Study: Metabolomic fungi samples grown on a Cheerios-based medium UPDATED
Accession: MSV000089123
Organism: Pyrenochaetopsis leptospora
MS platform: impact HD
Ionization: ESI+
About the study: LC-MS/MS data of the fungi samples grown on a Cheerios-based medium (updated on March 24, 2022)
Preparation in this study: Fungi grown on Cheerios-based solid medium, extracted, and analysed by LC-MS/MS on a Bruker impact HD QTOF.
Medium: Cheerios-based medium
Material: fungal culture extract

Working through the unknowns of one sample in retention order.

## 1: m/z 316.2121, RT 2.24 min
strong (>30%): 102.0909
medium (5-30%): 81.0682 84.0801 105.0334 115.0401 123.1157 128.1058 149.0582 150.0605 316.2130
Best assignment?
Likely formula C16H29NO5 ([M+H]+, ion C16H30NO5+). A better scan would help confirm this.
Possible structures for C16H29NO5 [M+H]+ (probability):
- COC(=O)CCC(=O)OCCN1C(C)(C)CC(O)CC1(C)C, p=9%
- CC1(C)CC(OC(=O)CCCC(=O)O)CC(C)(C)N1CCO (in silico), p=3%
- none of these, p=88%
Peaks:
- 84.0801 C5H10N+
- 102.0909 C5H12NO+
- 105.0334 C7H5O+
- 123.1157 C9H15+
- 316.2130 precursor

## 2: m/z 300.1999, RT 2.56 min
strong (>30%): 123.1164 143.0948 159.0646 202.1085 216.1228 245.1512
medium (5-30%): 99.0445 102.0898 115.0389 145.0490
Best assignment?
Low-mass fragments fit 123.1164 C9H15+, 99.0445 C5H7O2+.

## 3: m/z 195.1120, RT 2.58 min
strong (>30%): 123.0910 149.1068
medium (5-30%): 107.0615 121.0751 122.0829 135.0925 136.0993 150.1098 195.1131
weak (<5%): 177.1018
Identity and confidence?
Likely formula C10H14N2O2 ([M+H]+, ion C10H15N2O2+). A better scan would help confirm this.
Possible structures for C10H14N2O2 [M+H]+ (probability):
- 4-(5,6-dimethylpyrazin-2-yl)butanoic acid, Cc1ncc(CCCC(=O)O)nc1C, p=7%
- Cc1cnc(C)c(CCCC(=O)O)n1 (in silico), p=5%
- Cc1cnc(CCCC(=O)O)c(C)n1 (in silico), p=3%
- none of these, p=85%
Peaks:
- 121.0751 C7H9N2+ (C3H6O2 lost)
- 122.0829 C7H10N2+•
- 135.0925 C8H11N2+ (C2H4O2 lost)
- 149.1068 C9H13N2+ (CH2O2 lost)
- 177.1018 C10H13N2O+ (H2O lost)
- 195.1131 precursor

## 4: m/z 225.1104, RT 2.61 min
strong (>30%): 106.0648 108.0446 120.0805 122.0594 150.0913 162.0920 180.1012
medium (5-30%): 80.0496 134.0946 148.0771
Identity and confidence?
Low-mass fragments fit 150.0913 C9H12NO+, 120.0805 C8H10N+, 106.0648 C7H8N+, 80.0496 C5H6N+. Often a marker: 120.0805 (phenylalanine immonium); isomers are possible.

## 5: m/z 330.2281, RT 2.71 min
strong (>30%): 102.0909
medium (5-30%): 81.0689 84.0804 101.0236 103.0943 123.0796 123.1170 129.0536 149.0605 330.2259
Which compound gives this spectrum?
Best ion formula, uncertain: C17H32NO5+. A better scan would help confirm this.
Peaks:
- 81.0689 C6H9+
- 84.0804 C5H10N+
- 101.0236 C4H5O3+
- 102.0909 C5H12NO+
- 123.1170 C9H15+
- 129.0536 C6H9O3+
- 149.0605 C9H9O2+
- 330.2259 precursor

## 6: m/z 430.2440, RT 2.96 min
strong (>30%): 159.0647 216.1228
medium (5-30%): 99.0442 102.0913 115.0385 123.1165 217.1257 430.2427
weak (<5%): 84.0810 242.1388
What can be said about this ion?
Likely COC(=O)CCC(=O)OCCN1C(C)(C)CC(OC(=O)CCC(=O)OC)CC1(C)C (C21H35NO8, [M+H]+). Likely class: Carboxylic acids and derivatives.
Possible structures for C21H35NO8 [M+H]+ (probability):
- COC(=O)CCC(=O)OCCN1C(C)(C)CC(OC(=O)CCC(=O)OC)CC1(C)C, p=78%
- none of these, p=22%
Peaks:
- 99.0442 C5H7O2+
- 102.0913 C5H12NO+
- 115.0385 C5H7O3+
- 123.1165 C9H15+
- 159.0647 C7H11O4+
- 216.1228 C10H18NO4+
- 242.1388 C12H20NO4+
- 430.2427 precursor

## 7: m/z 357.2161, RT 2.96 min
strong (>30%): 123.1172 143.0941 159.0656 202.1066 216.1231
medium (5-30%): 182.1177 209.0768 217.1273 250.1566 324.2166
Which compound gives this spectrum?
Reads as magnesium adduct ion (MgC17H34N2O2Cl+).

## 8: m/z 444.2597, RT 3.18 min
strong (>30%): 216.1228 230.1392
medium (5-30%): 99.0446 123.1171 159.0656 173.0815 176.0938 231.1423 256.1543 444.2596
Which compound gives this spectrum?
Best ion formula, uncertain: C22H38NO8+.
Possible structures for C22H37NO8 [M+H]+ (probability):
- CCOC(=O)CCC(=O)OCCN1C(C)(C)CC(OC(=O)CCC(=O)OC)CC1(C)C (in silico), p=12%
- none of these, p=88%
Peaks:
- 99.0446 C5H7O2+
- 123.1171 C9H15+
- 159.0656 C7H11O4+
- 173.0815 C8H13O4+
- 216.1228 C10H18NO4+
- 230.1392 C11H20NO4+
- 256.1543 C13H22NO4+
- 444.2596 precursor

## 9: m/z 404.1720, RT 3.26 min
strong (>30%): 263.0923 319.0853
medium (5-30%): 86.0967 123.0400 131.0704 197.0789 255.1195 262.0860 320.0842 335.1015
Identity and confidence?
Low-mass fragments fit 131.0704 C6H11O3+, 86.0967 C5H12N+.

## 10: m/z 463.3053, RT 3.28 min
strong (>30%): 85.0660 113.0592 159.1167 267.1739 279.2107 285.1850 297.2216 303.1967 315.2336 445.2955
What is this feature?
Likely formula C27H42O6 ([M+H]+, ion C27H43O6+).

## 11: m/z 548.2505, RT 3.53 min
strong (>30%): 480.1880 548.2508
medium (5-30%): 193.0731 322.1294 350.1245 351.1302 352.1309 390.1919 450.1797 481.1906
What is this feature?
Losses from the precursor: C5H8 to 480.1880.

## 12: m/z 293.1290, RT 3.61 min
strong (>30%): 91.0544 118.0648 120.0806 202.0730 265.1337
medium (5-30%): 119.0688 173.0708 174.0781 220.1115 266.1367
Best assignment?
Tentatively 3-benzyl-6-(phenylmethylidene)piperazine-2,5-dione, O=C1NC(Cc2ccccc2)C(=O)NC1=Cc1ccccc1 (C18H16N2O2, [M+H]+).
Possible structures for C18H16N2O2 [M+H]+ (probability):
- 3-benzyl-6-(phenylmethylidene)piperazine-2,5-dione, O=C1NC(Cc2ccccc2)C(=O)NC1=Cc1ccccc1, p=56%
- none of these, p=44%
Peaks:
- 91.0544 C7H7+
- 118.0648 C8H8N+
- 120.0806 C8H10N+
- 173.0708 C10H9N2O+
- 174.0781 C10H10N2O+•
- 202.0730 C11H10N2O2+•
- 220.1115 C16H14N+ (C2H3NO2 lost)
- 265.1337 C17H17N2O+ (CO lost)

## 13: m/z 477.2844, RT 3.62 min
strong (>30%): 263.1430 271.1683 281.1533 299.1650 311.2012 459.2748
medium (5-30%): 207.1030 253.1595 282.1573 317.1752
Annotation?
Ion formula C27H41O7+; adduct and structure open. Likely class: Steroids and steroid derivatives. A better scan would help confirm this.
Peaks:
- 253.1595 C18H21O+
- 271.1683 C18H23O2+
- 299.1650 C19H23O3+
- 311.2012 C21H27O2+
- 317.1752 C19H25O4+
- 459.2748 C27H39O6+ (H2O lost)

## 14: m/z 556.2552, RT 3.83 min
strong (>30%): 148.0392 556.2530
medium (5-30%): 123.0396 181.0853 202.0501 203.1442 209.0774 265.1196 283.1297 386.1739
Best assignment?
Likely formula C30H37NO9 ([M+H]+, ion C30H38NO9+). Likely class: Steroids and steroid derivatives. A better scan would help confirm this.
Possible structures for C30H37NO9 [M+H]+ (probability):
- CC(=O)OCC1(C)C(C)CCC2(C)C1CC(OC(=O)CO)C1(C)Oc3cc(-c4cccnc4)oc(=O)c3C(O)C21, p=7%
- CC(=O)OCC1(C)C(OC(C)=O)CCCCC2C1CC(O)C1(C)Oc3cc(-c4cccnc4)oc(=O)c3C(O)C21, p=5%
- CCC(=O)OCC1(C)C(OC(C)=O)CCC2(C)C1CC(O)C1(C)Oc3cc(-c4cccnc4)oc(=O)c3C(O)C21 (in silico), p=3%
- none of these, p=85%
Peaks:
- 148.0392 C8H6NO2+
- 181.0853 C10H13O3+
- 202.0501 C11H8NO3+
- 556.2530 precursor

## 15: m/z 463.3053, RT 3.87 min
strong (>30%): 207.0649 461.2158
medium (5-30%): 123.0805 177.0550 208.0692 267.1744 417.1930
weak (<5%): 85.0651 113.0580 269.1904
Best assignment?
Best ion formula, uncertain: C27H43O6+.
Peaks:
- 85.0651 C5H9O+
- 177.0550 C10H9O3+
- 207.0649 C11H11O4+
- 269.1904 C19H25O+

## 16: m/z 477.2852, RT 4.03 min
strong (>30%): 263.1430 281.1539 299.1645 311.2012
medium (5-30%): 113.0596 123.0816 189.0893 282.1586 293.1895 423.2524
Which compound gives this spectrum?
Best ion formula, uncertain: C27H41O7+. The call may need more than this one scan.

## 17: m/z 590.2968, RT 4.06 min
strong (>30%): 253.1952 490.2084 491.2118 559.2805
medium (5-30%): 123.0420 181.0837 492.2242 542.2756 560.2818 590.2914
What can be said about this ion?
No confident match or formula.

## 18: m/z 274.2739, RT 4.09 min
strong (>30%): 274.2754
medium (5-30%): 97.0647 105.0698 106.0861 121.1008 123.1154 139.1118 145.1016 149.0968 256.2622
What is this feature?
Best ion formula, uncertain: C16H36NO2+.

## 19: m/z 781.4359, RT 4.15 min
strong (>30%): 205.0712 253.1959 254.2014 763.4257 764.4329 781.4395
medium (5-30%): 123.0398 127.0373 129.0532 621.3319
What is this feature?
Best ion formula, uncertain: C41H65O14+. Likely class: Steroids and steroid derivatives.
Peaks:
- 205.0712 C8H13O6+
- 253.1959 C19H25+
- 763.4257 C41H63O13+ (H2O lost)
- 764.4329 C41H64O13+•
- 781.4395 precursor

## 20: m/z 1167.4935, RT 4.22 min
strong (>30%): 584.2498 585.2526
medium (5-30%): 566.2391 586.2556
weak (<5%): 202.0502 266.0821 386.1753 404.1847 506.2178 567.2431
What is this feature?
Ion formula C62H75N2O20+; adduct and structure open. This ion alone may not settle the call. Much of the strong signal is not assigned to this ion.

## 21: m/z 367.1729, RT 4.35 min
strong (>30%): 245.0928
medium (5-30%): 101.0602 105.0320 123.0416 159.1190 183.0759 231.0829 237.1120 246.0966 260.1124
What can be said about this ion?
Best ion formula, uncertain: C17H28NaO7+. A better scan would help confirm this. Much of the strong signal is not assigned to this ion.

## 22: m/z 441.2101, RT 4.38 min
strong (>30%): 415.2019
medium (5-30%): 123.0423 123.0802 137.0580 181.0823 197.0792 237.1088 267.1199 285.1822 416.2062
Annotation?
Not annotated.

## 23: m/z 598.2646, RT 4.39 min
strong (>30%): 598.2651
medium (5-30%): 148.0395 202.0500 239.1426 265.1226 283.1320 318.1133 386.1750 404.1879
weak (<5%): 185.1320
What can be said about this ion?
[M+H]+ of C32H39NO10; a weak lead is Pyripyropene C, CCC(=O)OC1CC2C(C)(COC(C)=O)C(OC(C)=O)CCC2(C)C2C(O)c3c(cc(-c4cccnc4)oc3=O)OC12C or something close to it. Likely class: Steroids and steroid derivatives.
Possible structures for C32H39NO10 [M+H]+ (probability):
- Pyripyropene B, CCC(=O)OCC1(C)C(OC(C)=O)CCC2(C)C1CC(OC(C)=O)C1(C)Oc3cc(-c4cccnc4)oc(=O)c3C(O)C21, p=14%
- Pyripyropene D, CCC(=O)OC1CCC2(C)C(CC(OC(C)=O)C3(C)Oc4cc(-c5cccnc5)oc(=O)c4C(O)C23)C1(C)COC(C)=O, p=11%
- Pyripyropene C, CCC(=O)OC1CC2C(C)(COC(C)=O)C(OC(C)=O)CCC2(C)C2C(O)c3c(cc(-c4cccnc4)oc3=O)OC12C, p=9%
- none of these, p=66%
Peaks:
- 148.0395 C8H6NO2+
- 185.1320 C14H17+
- 202.0500 C11H8NO3+
- 239.1426 C17H19O+
- 265.1226 C18H17O2+
- 283.1320 C18H19O3+
- 318.1133 C20H16NO3+
- 386.1750 C25H24NO3+
- 598.2651 precursor

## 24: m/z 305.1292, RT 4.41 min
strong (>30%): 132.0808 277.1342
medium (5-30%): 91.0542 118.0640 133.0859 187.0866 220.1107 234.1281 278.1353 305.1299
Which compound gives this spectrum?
[M+H]+ of C19H16N2O2; a weak lead is 3,6-dibenzylidene-1-methylpiperazine-2,5-dione, Cn1c(=Cc2ccccc2)c(O)nc(=Cc2ccccc2)c1=O or something close to it.
Possible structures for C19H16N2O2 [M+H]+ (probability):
- 3,6-dibenzylidene-1-methylpiperazine-2,5-dione, Cn1c(=Cc2ccccc2)c(O)nc(=Cc2ccccc2)c1=O, p=41%
- none of these, p=59%
Peaks:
- 91.0542 C7H7+
- 132.0808 C9H10N+
- 187.0866 C11H11N2O+
- 234.1281 C17H16N+ (C2HNO2 lost)
- 277.1342 C18H17N2O+ (CO lost)
- 305.1299 precursor

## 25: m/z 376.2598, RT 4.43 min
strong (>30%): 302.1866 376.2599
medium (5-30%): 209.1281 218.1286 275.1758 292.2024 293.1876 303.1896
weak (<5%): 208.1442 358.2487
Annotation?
Likely CC(C)(C)C(=O)Nc1cc(NC(=O)C(C)(C)C)cc(NC(=O)C(C)(C)C)c1 (C21H33N3O3, [M+H]+). Likely class: Benzene and substituted derivatives.
Possible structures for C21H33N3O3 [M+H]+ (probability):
- CC(C)(C)C(=O)Nc1cc(NC(=O)C(C)(C)C)cc(NC(=O)C(C)(C)C)c1, p=71%
- none of these, p=29%
Peaks:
- 208.1442 C11H18N3O+
- 209.1281 C11H17N2O2+
- 218.1286 C12H16N3O+
- 275.1758 C16H23N2O2+
- 292.2024 C16H26N3O2+ (C5H8O lost)
- 293.1876 C19H23N3+•
- 302.1866 C17H24N3O2+ (C4H10O lost)
- 358.2487 C21H32N3O2+ (H2O lost)
- 376.2599 precursor

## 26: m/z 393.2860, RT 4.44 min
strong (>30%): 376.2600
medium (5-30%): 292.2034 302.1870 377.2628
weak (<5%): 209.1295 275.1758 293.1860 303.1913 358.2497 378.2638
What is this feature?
Tentatively CC(C)(C)C(=O)Nc1cc(NC(=O)C(C)(C)C)cc(NC(=O)C(C)(C)C)c1 (C21H33N3O3, [M+NH4]+). Likely class: Benzene and substituted derivatives.
Possible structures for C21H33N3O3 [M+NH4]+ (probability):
- CC(C)(C)C(=O)Nc1cc(NC(=O)C(C)(C)C)cc(NC(=O)C(C)(C)C)c1, p=67%
- N-[3,5-bis(2-methylbutanoylamino)phenyl]-2-methylbutanamide, CCC(C)C(=O)Nc1cc(NC(=O)C(C)CC)cc(NC(=O)C(C)CC)c1, p=5%
- none of these, p=28%
Peaks:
- 293.1860 C16H25N2O3+
- 302.1870 C19H26O3+•
- 376.2600 C21H34N3O3+ (NH3 lost)

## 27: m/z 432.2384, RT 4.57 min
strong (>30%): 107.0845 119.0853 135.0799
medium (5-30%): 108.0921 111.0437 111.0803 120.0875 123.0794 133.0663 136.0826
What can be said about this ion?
Ion formula C24H34NO6+; adduct and structure open. A better scan would help confirm this.
Peaks:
- 107.0845 C8H11+
- 111.0437 C6H7O2+
- 111.0803 C7H11O+
- 119.0853 C9H11+
- 135.0799 C9H11O+

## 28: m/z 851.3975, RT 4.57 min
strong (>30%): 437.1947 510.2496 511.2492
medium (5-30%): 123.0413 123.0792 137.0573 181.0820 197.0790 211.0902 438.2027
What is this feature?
Best ion formula, uncertain: C48H60NaO12+. This ion alone may not settle the call.
Peaks:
- 137.0573 C6H10NaO2+
- 197.0790 C8H14NaO4+

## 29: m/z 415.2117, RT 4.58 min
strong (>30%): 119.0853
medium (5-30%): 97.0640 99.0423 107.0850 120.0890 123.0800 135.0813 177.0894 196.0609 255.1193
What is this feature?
Likely formula C24H30O6 ([M+H]+, ion C24H31O6+). A better scan would help confirm this.
Possible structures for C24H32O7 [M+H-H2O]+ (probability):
- COCC(Cc1ccc(OC)c(OC)c1)C(COC)Cc1cc(OC)c2c(c1)OCO2, p=12%
- none of these, p=88%
Peaks:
- 97.0640 C6H9O+
- 107.0850 C8H11+
- 119.0853 C9H11+

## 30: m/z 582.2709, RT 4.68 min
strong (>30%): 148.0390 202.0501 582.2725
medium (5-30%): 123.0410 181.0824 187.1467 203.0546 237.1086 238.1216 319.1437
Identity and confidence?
Likely formula C32H39NO9 ([M+H]+, ion C32H40NO9+). Likely class: Steroids and steroid derivatives.
Possible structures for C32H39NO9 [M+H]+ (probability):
- Pyripyropene M, CCC(=O)OC1CC2C(C)(COC(C)=O)C(OC(C)=O)CCC2(C)C2Cc3c(cc(-c4cccnc4)oc3=O)OC12C, p=33%
- CCC(=O)OCC1(COC(C)=O)C(OC(C)=O)CCC2(C)C3Cc4c(cc(-c5cccnc5)oc4=O)OC3(C)CCC21 (in silico), p=4%
- none of these, p=63%
Peaks:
- 148.0390 C8H6NO2+
- 202.0501 C11H8NO3+
- 238.1216 C16H16NO+
- 582.2725 precursor

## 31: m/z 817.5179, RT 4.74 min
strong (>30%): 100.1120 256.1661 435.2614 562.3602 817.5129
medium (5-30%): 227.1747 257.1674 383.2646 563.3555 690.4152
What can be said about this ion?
Best ion formula, uncertain: C41H69N8O9+.
Peaks:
- 100.1120 C6H14N+
- 227.1747 C12H23N2O2+
- 256.1661 C12H22N3O3+
- 562.3602 C29H48N5O6+
- 690.4152 C34H56N7O8+
- 817.5129 precursor

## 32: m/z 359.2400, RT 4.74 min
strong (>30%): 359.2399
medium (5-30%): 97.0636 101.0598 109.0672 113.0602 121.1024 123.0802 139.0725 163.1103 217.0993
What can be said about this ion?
Low-mass fragments fit 113.0602 C6H9O2+, 101.0598 C5H9O2+.

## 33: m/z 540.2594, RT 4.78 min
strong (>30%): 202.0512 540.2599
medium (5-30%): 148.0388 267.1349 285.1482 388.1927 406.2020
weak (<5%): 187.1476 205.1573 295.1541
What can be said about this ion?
No confident match or formula.

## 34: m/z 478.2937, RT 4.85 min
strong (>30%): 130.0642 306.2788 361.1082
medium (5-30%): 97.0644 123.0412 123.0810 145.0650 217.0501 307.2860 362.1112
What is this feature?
Likely formula C23H44NO7P ([M+H]+, ion C23H45NO7P+). Likely class: Glycerophospholipids.
Possible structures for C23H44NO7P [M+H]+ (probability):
- GP-NAE 18:2, CCCCCC=CCC=CCCCCCCCC(=O)NCCOP(=O)(O)OCC(O)CO, p=39%
- CCCCCC=CCC=CCCCCCCCC(=O)C(CN)OP(=O)(O)OCC(O)CO, p=7%
- none of these, p=54%
Peaks:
- 97.0644 C6H9O+
- 130.0642 C9H8N+
- 145.0650 C10H9O+
- 217.0501 C12H9O4+
- 306.2788 C20H36NO+
